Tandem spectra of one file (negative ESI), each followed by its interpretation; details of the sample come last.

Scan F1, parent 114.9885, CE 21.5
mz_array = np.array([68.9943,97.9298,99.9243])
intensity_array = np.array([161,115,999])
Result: Reads as inorganic or metal-containing ion. A better scan would help confirm this. The spectrum may be mixed. RT = 7.5 min

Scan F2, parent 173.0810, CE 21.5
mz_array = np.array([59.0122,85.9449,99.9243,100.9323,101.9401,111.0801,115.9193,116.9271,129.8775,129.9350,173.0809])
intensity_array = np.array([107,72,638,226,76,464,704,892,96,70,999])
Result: Reads as inorganic or metal-containing ion. RT = 7.4 min

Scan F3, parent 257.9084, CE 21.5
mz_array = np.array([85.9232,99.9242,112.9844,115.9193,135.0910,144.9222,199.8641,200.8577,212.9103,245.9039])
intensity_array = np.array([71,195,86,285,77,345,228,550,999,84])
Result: Reads as inorganic or metal-containing ion. RT = 7.4 min

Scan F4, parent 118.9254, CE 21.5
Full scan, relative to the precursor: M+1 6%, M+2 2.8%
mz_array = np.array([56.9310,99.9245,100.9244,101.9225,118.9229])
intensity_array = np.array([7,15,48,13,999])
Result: Reads as inorganic or metal-containing ion. RT = 7.4 min

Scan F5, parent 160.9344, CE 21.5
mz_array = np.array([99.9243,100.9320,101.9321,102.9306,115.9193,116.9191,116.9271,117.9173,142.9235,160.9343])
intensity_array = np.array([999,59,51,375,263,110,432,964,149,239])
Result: Reads as inorganic or metal-containing ion. The spectrum may be mixed. RT = 7.5 min

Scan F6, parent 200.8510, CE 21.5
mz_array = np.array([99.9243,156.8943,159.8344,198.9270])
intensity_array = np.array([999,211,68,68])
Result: Reads as inorganic or metal-containing ion. The spectrum may be mixed. RT = 7.5 min

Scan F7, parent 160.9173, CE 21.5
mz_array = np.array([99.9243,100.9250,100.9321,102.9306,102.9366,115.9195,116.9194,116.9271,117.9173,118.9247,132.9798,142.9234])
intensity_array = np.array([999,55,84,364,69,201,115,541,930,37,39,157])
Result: Reads as inorganic or metal-containing ion. The spectrum may be mixed. RT = 7.3 min

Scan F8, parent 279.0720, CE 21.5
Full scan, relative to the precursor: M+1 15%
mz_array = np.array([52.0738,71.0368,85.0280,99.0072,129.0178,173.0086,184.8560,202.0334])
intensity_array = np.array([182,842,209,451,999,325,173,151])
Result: Tentative composition C10H15O9-. A better scan would help confirm this. Much of the strong signal is not assigned to this ion. RT = 7.5 min

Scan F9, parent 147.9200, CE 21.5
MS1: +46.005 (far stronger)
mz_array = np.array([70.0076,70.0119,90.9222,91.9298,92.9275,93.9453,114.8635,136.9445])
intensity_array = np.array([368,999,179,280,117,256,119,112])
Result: Reads as inorganic or metal-containing ion. A better scan would help confirm this. RT = 7.4 min

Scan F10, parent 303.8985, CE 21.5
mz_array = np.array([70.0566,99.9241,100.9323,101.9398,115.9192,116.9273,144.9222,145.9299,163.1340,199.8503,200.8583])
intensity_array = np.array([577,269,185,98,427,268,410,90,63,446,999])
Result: Reads as inorganic or metal-containing ion. RT = 7.5 min

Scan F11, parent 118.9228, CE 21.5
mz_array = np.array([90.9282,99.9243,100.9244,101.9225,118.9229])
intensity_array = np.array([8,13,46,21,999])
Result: Reads as inorganic or metal-containing ion. RT = 7.4 min

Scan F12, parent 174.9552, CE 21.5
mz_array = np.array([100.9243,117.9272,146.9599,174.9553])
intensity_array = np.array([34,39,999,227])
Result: Reads as inorganic or metal-containing ion. RT = 7.5 min

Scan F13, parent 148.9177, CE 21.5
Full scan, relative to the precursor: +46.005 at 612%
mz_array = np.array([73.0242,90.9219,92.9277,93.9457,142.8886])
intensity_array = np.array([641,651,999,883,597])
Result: Reads as inorganic or metal-containing ion. RT = 7.4 min

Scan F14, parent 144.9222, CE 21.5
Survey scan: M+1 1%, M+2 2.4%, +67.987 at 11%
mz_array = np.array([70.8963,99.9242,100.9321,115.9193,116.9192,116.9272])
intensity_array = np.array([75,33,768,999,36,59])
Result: Reads as inorganic or metal-containing ion. RT = 7.5 min

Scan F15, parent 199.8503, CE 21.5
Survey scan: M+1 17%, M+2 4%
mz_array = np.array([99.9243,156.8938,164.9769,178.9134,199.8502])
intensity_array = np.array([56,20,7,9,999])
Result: Reads as inorganic or metal-containing ion. RT = 7.5 min

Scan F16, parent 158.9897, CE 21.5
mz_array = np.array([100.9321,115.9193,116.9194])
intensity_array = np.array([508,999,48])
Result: Reads as inorganic or metal-containing ion. The spectrum may be mixed. RT = 7.5 min

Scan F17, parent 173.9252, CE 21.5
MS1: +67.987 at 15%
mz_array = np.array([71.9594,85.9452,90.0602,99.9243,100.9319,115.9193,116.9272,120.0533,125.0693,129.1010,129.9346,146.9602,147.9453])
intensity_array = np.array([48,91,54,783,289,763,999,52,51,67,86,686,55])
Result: Reads as inorganic or metal-containing ion. RT = 7.3 min

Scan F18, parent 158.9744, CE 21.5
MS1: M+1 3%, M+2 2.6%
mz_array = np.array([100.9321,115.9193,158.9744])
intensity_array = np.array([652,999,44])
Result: Reads as inorganic or metal-containing ion. RT = 7.4 min

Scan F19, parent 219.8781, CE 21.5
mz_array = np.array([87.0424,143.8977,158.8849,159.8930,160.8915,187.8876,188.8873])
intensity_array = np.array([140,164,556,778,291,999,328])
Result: Reads as inorganic or metal-containing ion. RT = 7.4 min

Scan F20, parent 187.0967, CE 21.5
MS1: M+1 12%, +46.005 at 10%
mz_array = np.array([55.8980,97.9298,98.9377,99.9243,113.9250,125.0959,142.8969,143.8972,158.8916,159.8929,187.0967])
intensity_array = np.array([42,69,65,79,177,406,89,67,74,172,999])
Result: Reads as inorganic or metal-containing ion. A better scan would help confirm this. RT = 7.4 min

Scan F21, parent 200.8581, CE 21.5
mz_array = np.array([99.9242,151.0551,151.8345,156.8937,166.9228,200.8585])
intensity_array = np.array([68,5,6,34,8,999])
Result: Reads as inorganic or metal-containing ion. RT = 7.5 min

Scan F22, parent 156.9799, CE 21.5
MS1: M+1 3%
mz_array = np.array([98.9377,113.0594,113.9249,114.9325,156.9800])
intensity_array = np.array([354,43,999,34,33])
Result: Reads as inorganic or metal-containing ion. RT = 7.5 min

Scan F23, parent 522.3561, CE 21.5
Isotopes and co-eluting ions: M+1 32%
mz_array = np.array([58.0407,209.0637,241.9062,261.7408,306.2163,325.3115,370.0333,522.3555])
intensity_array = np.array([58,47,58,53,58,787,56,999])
label = ["","","","","","C21H41O2-","","precursor"]
Result: Tentatively the lipid LPE 21:0 (C26H54NO7P, [M-H]-). RT = 7.4 min

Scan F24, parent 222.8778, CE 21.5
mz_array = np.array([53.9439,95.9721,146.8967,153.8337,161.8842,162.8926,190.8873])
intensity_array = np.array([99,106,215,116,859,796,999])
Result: Reads as inorganic or metal-containing ion. RT = 7.4 min

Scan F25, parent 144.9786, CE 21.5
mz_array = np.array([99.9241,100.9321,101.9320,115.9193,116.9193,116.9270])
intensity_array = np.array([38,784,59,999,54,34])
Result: Reads as inorganic or metal-containing ion. The spectrum may be mixed. RT = 7.3 min

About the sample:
Species: Solanum lycopersicum
Acquired on: Thermo Q Exactive Plus Orbitrap
This injection: extract: isopropanol/chloroform/methanol lipid extraction; material: roots; strain: Moneymaker; method: C30 reversed phase, negative mode; treatment: hypoxia (48 h waterlogging); chromatography: Reversed phase; Thermo Accucore C30 (150 x 2.1mm,2.6um)
Study: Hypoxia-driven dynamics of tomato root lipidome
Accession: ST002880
